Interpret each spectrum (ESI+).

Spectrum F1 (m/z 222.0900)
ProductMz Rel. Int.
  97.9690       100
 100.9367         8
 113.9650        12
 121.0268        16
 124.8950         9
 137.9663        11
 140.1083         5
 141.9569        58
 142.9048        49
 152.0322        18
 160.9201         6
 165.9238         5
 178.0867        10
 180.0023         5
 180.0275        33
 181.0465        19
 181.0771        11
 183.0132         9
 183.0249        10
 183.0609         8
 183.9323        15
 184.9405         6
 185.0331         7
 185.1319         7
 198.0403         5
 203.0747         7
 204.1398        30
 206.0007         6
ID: Probably not a sample metabolite as such: iron adduct ion, FeC6H20N3O2+. tR 184 s.

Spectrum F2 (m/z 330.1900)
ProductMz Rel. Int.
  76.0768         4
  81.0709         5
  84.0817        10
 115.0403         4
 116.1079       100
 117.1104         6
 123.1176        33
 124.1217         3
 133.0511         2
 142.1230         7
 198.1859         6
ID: Ion formula probably C16H28NO6+. tR 190 s.
Peak assignments: 81.0709 C6H9+; 84.0817 C5H10N+; 116.1079 C6H14NO+; 123.1176 C9H15+; 142.1230 C8H16NO+ loss of C8H12O5; 198.1859 C12H24NO+ loss of C4H4O5

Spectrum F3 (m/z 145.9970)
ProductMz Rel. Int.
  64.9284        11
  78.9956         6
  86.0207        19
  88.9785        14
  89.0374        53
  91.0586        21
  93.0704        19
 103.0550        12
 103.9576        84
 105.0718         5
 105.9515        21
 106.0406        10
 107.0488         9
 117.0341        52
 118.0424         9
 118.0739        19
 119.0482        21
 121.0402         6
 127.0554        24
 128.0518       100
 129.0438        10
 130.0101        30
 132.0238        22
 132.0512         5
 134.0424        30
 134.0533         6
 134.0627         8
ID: No confident match or formula. tR 195 s.

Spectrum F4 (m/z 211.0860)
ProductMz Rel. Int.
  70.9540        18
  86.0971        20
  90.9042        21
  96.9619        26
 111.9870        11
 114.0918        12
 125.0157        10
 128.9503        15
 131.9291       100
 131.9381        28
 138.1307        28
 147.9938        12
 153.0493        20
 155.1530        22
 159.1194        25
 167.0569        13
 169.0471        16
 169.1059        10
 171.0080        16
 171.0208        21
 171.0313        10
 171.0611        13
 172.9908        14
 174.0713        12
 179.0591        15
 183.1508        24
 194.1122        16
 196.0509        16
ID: Precursor loses CH4O to 179.0591. Low-mass fragments fit 114.0918 C6H12NO+, 86.0971 C5H12N+. Commonly read as 86.0971 (leucine or isoleucine immonium), though other structures fit. tR 199 s.

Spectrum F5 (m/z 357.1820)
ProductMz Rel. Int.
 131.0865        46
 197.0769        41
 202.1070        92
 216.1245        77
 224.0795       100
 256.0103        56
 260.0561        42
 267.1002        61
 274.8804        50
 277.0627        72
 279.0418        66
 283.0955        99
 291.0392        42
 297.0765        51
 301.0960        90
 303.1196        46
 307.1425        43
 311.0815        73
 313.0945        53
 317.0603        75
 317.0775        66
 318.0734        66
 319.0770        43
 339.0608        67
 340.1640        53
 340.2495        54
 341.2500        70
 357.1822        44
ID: Ion formula probably C20H25N2O4+. Much of the strong signal is not assigned to this ion. tR 201 s.

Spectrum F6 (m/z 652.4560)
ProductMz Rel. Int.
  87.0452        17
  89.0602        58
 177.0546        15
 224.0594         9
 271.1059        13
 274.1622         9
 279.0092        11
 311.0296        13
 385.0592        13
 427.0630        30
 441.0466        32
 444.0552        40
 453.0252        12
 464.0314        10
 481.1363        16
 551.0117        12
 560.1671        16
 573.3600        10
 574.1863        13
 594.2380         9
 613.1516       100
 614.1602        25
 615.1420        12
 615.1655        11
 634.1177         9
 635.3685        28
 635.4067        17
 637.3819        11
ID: Low-mass fragments fit 89.0602 C4H9O2+. Commonly read as 89.0602 (polyethylene glycol unit), though other structures fit. tR 203 s.

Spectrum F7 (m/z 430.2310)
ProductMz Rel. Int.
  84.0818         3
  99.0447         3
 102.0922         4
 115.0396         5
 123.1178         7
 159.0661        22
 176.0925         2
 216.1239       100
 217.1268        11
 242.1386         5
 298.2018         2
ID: Low-mass fragments fit 123.1178 C9H15+. tR 207 s.

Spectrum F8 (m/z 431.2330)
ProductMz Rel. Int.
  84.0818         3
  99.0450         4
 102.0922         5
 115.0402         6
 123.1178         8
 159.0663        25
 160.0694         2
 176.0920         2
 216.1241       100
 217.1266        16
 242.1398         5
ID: Low-mass fragments fit 123.1178 C9H15+, 102.0922 C5H12NO+. Ranked ion formulas (unconfirmed): C19H35N4O5S+ (score 0.09, explains 80%). tR 207 s.

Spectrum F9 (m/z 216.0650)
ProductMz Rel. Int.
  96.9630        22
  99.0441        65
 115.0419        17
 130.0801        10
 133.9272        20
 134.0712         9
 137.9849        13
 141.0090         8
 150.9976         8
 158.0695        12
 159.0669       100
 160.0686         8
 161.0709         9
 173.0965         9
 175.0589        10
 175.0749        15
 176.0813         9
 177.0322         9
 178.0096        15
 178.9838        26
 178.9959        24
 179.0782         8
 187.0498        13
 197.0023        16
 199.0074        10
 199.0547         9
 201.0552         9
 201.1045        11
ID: Ion formula probably C12H10NO3+. A better scan would help confirm this. tR 208 s.

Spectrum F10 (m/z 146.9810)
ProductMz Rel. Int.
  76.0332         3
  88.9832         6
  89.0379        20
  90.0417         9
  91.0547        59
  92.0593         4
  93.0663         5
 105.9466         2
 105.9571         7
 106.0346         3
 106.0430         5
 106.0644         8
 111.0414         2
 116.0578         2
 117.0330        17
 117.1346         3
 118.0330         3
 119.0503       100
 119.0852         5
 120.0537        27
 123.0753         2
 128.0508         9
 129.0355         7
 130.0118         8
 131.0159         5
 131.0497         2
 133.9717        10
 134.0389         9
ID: Unassigned. tR 211 s.

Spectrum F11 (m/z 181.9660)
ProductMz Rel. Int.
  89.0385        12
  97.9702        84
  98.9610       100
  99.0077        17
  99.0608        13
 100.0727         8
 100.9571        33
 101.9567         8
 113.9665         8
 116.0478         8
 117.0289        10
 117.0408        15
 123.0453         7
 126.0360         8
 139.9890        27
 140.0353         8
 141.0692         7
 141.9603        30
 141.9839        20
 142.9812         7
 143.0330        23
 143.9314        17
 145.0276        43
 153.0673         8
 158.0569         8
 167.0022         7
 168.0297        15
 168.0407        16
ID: No annotation. tR 215 s.

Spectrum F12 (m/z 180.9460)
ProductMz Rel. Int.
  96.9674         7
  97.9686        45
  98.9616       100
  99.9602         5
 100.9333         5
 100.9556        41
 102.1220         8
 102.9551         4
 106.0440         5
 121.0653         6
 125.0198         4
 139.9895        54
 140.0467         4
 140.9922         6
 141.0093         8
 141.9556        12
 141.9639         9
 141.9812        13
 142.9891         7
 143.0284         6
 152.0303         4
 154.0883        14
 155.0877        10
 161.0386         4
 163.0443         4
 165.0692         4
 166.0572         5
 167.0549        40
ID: Reads as inorganic or metal-containing ion. tR 240 s.

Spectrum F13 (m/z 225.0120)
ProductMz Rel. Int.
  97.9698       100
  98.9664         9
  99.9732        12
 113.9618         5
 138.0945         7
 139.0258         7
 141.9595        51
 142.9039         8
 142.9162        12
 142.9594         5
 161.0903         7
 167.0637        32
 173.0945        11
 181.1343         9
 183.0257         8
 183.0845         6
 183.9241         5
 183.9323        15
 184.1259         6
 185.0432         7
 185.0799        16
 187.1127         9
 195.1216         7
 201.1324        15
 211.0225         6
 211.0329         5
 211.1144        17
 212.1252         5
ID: Reads as inorganic or metal-containing ion. A better scan would help confirm this. tR 244 s.

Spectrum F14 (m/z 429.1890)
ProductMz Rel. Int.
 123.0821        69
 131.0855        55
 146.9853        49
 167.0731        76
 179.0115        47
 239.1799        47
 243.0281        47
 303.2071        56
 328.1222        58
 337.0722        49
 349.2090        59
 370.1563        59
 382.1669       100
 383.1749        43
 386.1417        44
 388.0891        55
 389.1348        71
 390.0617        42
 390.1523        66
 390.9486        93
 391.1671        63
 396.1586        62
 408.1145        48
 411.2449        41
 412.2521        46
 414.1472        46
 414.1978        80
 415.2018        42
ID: Ion formula probably C22H30NaO7+. A better scan would help confirm this. Much of the strong signal is not assigned to this ion. tR 246 s.

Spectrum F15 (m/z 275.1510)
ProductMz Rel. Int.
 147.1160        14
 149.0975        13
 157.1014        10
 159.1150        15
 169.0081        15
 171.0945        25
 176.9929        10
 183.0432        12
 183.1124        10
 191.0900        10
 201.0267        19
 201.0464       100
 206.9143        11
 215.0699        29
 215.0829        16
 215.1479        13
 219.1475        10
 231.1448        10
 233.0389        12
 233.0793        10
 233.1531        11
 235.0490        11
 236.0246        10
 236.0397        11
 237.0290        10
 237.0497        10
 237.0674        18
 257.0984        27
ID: Low-mass fragments fit 157.1014 C12H13+. tR 250 s.

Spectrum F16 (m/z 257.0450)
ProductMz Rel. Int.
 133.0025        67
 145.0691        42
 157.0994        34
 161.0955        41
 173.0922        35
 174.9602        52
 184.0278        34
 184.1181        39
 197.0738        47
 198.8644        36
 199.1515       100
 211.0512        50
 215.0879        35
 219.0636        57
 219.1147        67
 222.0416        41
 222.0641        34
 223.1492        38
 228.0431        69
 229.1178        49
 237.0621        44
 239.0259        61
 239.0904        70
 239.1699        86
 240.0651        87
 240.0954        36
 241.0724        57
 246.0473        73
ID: Ion formula probably C14H9O5+. Much of the strong signal is not assigned to this ion. tR 253 s.

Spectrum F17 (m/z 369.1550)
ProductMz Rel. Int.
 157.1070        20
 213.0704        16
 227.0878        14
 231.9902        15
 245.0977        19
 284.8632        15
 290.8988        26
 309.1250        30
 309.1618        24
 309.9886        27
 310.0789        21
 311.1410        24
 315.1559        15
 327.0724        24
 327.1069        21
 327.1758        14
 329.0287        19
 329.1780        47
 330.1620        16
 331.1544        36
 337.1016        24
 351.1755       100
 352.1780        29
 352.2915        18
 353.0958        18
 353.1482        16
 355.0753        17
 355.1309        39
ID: Precursor loses C3H6 to 327.1069. tR 253 s.

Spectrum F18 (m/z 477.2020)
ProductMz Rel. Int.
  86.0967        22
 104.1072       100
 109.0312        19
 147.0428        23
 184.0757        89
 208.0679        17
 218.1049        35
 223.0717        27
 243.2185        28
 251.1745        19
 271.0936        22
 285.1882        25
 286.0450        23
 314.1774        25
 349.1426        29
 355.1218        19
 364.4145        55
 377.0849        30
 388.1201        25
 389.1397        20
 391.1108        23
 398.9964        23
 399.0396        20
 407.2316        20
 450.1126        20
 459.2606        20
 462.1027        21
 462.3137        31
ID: Low-mass fragments fit 104.1072 C5H14NO+, 86.0967 C5H12N+. Commonly read as 104.1072 (choline), though other structures fit. tR 256 s.

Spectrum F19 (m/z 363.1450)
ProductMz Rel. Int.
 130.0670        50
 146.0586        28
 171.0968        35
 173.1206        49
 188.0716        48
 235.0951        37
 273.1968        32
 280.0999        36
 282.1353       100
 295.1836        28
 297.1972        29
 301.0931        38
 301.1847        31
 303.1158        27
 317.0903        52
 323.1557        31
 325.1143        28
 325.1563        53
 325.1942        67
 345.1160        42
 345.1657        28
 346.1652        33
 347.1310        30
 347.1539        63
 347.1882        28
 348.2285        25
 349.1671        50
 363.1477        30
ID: Ion formula probably C19H23O7+. This spectrum alone may not be enough to confirm it. Much of the strong signal is not assigned to this ion. tR 266 s.

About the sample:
Sample origin: Lecanicillium psalliotae
Mass spectrometer: Xevo TQ MS
Strain: H35
Medium: brown rice
Project: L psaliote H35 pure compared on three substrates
